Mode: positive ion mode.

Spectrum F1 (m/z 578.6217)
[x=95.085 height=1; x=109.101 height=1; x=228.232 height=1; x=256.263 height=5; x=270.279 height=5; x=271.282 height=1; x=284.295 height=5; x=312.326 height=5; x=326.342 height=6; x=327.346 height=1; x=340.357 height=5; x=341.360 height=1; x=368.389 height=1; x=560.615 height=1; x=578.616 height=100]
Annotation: Losses from the precursor: H2O to 560.615. Ranked ion formulas (unconfirmed): C39H80NO+ (score 0.85, explains 84%). If right, neutral C39H79NO, [M+H]+. Under C39H80NO+: assigned ions: 368.389 C24H50NO+, 340.357 C22H46NO+, 326.342 C21H44NO+, 312.326 C20H42NO+, 284.295 C18H38NO+, 270.279 C17H36NO+, 256.263 C16H34NO+, 228.232 C14H30NO+, 109.101 C8H13+, 95.085 C7H11+. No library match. Elutes at 67.7 min.

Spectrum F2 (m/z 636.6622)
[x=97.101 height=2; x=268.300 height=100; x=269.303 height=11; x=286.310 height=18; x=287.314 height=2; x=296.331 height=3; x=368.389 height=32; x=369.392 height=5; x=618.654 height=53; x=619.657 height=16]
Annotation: [M+H]+ of C42H85NO2; a weak lead is N-[(2S,3R)-3-hydroxyoctadecan-2-yl]tetracosanamide, CCCCCCCCCCCCCCCCCCCCCCCC(=O)NC(C)C(O)CCCCCCCCCCCCCCC or something close to it. Estimated probability 0.52. Elutes at 67.0 min.
Candidates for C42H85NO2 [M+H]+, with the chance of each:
N-[(2S,3R)-3-hydroxyoctadecan-2-yl]tetracosanamide, CCCCCCCCCCCCCCCCCCCCCCCC(=O)NC(C)C(O)CCCCCCCCCCCCCCC: 52%
N-(1-hydroxyoctadecan-2-yl)tetracosanamide, CCCCCCCCCCCCCCCCCCCCCCCC(=O)NC(CO)CCCCCCCCCCCCCCCC: 5%
other: 43%
Peak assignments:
618.654 = C42H84NO+ (H2O lost)
368.389 = C24H50NO+
286.310 = C18H40NO+
268.300 = C18H38N+

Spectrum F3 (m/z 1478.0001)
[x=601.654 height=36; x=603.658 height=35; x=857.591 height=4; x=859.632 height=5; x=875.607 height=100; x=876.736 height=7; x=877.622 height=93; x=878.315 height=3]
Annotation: Ion formula probably C81H148NaO17P2+. This scan alone may not settle the call. Much of the strong signal is not assigned to this ion. Elutes at 66.9 min.

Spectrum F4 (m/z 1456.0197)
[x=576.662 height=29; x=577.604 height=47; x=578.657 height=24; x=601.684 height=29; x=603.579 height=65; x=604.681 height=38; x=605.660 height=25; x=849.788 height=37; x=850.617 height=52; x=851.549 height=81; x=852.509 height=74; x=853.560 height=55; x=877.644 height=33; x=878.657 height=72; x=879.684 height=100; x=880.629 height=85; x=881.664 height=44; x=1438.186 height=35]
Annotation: Ion formula probably C81H149O17P2+. Another ion of the same compound would help confirm this. Much of the strong signal is not assigned to this ion. Elutes at 66.9 min.

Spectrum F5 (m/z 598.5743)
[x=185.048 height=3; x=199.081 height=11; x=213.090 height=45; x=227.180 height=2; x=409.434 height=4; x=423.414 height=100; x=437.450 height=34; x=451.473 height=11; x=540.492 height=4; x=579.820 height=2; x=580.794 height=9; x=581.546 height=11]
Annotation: Ion formula probably C37H76NO4+. Much of the strong signal is not assigned to this ion. Elutes at 67.4 min.

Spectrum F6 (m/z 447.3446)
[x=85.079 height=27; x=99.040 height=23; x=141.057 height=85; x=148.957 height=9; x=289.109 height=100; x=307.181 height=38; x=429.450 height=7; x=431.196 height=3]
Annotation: Ion formula probably C28H47O4+. This scan alone may not settle the call. Much of the strong signal is not assigned to this ion. Elutes at 68.1 min.

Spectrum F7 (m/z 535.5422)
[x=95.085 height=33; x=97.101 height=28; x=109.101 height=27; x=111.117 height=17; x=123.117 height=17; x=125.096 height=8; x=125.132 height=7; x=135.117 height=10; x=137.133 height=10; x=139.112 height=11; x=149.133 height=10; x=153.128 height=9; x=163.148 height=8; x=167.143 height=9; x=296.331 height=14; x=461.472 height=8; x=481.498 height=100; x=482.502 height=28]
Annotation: Likely inorganic or metal-containing ion. This scan alone may not settle the call. Estimated probability 0.78. Elutes at 67.5 min.

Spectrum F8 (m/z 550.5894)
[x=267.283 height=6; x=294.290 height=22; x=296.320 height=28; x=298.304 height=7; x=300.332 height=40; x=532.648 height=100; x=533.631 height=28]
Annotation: The ion is C37H76NO+. This scan alone may not settle the call. Elutes at 67.4 min.

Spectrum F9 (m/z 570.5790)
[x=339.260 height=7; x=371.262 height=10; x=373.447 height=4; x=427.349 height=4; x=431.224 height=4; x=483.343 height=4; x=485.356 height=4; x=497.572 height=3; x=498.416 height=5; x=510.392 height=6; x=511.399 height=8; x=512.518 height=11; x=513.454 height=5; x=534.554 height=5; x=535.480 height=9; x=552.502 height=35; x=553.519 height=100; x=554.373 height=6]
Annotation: Ion formula probably C36H76NO3+. This scan alone may not settle the call. Elutes at 67.5 min.

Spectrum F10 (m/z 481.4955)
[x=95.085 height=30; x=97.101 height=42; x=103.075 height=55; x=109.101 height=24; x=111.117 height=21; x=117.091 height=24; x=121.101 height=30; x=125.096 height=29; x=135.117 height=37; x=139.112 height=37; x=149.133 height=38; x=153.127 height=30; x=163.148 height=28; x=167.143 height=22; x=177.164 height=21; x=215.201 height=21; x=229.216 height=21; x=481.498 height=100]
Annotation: Ion formula probably C32H65O2+. Likely class: Fatty Acyls. Estimated probability 0.81. Elutes at 67.5 min.
Peak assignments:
481.498 = C32H65O2+ precursor
229.216 = C14H29O2+
215.201 = C13H27O2+
177.164 = C13H21+
167.143 = C11H19O+
163.148 = C12H19+
153.127 = C10H17O+
149.133 = C11H17+
139.112 = C9H15O+
135.117 = C10H15+
125.096 = C8H13O+
121.101 = C9H13+
117.091 = C6H13O2+
111.117 = C8H15+
109.101 = C8H13+
103.075 = C5H11O2+
97.101 = C7H13+
95.085 = C7H11+

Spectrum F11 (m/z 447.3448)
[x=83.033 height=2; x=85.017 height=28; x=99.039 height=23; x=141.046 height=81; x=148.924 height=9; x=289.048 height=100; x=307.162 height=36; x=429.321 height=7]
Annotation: Ion formula probably C28H47O4+. This scan alone may not settle the call. Much of the strong signal is not assigned to this ion. Elutes at 67.0 min.

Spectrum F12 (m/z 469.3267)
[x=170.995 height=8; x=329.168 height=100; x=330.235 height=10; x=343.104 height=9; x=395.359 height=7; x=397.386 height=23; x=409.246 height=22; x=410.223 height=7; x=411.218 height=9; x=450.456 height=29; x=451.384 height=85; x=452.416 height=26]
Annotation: The ion is C28H46NaO4+. This scan alone may not settle the call. Elutes at 67.3 min.

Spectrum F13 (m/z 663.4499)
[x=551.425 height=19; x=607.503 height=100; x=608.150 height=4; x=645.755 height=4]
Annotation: The ion is C42H64O4P+. This scan alone may not settle the call. Much of the strong signal is not assigned to this ion. Elutes at 67.9 min.

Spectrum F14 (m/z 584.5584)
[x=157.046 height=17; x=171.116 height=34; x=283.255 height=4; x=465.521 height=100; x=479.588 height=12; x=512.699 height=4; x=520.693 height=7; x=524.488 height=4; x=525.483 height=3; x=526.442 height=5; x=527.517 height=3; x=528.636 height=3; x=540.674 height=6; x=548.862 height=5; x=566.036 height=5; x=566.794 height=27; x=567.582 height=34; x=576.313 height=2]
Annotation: Ion formula probably C36H74NO4+. Elutes at 67.1 min.

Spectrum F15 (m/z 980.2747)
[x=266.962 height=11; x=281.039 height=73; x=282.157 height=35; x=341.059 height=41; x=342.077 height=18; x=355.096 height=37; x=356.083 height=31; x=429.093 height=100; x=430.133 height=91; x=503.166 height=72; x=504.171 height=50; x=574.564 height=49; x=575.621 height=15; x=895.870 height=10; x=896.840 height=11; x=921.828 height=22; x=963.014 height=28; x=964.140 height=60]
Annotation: Likely siloxane background ion. This scan alone may not settle the call. Estimated probability 0.93. Elutes at 67.6 min.

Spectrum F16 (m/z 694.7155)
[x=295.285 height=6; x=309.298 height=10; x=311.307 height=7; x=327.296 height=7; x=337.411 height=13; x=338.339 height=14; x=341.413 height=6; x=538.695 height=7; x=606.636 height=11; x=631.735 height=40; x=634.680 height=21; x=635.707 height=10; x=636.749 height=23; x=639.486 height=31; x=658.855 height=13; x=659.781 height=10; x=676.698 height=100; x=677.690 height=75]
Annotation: Likely inorganic or metal-containing ion. Estimated probability 0.65. Elutes at 67.2 min.

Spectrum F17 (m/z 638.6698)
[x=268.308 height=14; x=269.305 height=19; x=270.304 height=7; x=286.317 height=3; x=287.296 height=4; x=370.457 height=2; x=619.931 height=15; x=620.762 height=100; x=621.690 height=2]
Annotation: Ion formula probably C42H86NO2+. The selected precursor is its M+2 isotope peak. Elutes at 67.2 min.

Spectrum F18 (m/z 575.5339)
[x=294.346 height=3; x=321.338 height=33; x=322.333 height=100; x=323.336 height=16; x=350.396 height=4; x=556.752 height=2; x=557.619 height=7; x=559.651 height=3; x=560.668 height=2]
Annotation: Ion formula probably C36H72NaO3+. Another ion of the same compound would help confirm this. Elutes at 67.6 min.

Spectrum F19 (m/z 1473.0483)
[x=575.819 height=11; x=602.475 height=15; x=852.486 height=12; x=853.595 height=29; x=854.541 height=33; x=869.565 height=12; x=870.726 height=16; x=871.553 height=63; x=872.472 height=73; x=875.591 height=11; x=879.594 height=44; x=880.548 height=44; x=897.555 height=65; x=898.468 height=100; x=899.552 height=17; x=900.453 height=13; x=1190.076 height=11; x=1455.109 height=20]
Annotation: Ion formula probably C81H152NO17P2+. This scan alone may not settle the call. Much of the strong signal is not assigned to this ion. Elutes at 67.1 min.

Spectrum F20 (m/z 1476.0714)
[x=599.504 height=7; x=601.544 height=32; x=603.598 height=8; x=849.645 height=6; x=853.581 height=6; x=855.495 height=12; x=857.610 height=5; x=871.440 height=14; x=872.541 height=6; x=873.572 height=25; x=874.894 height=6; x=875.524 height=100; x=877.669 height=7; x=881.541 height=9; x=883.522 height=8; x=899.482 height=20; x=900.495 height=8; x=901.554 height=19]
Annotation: Ion formula probably C81H154NO17P2+. The selected precursor is its M+1 isotope peak. Elutes at 67.8 min.

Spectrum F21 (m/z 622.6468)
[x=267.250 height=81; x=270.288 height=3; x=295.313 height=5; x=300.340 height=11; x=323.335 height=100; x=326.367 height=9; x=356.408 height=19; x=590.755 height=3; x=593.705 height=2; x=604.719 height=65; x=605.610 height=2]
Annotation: Ion formula probably C41H84NO2+. This scan alone may not settle the call. Much of the strong signal is not assigned to this ion. Elutes at 67.4 min.

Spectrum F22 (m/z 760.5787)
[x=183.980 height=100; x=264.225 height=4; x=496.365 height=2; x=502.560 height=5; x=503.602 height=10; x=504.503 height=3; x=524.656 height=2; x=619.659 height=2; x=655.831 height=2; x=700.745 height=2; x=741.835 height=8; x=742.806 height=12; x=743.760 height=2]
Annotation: Tentatively the lipid PC 34:1 (C42H82NO8P, [M+H]+). This scan alone may not settle the call. Estimated probability 0.64. Elutes at 67.7 min.

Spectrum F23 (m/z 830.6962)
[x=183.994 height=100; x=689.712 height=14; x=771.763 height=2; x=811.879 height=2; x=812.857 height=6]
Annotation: Ion formula probably C48H97NO7P+. This scan alone may not settle the call. Elutes at 67.8 min.

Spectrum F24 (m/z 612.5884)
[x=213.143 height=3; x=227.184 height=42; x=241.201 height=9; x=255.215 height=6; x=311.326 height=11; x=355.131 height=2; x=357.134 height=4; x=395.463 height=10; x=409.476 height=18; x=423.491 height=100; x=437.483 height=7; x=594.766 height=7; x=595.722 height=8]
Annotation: Ion formula probably C38H78NO4+. Estimated probability 0.89. Elutes at 68.0 min.
Candidates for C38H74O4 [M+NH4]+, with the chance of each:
Glycol distearate, CCCCCCCCCCCCCCCCCC(=O)OCCOC(=O)CCCCCCCCCCCCCCCCC: 18%
other: 82%
Peak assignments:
423.491 = C30H63+
409.476 = C29H61+

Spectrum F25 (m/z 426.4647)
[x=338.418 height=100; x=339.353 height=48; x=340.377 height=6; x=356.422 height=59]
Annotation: The ion is C28H60NO+. This scan alone may not settle the call. Much of the strong signal is not assigned to this ion. Elutes at 68.2 min.

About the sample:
Species: Homo sapiens
Acquired on: LTQ Orbitrap Velos
Study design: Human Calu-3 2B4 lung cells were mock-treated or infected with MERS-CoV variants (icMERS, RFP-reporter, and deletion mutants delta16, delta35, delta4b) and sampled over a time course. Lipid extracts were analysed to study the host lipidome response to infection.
Time: 18 hours
Treatment: icMERS-CoV infection
Material: Calu-3 2B4 cells
Method: lipidomics, positive mode
Project: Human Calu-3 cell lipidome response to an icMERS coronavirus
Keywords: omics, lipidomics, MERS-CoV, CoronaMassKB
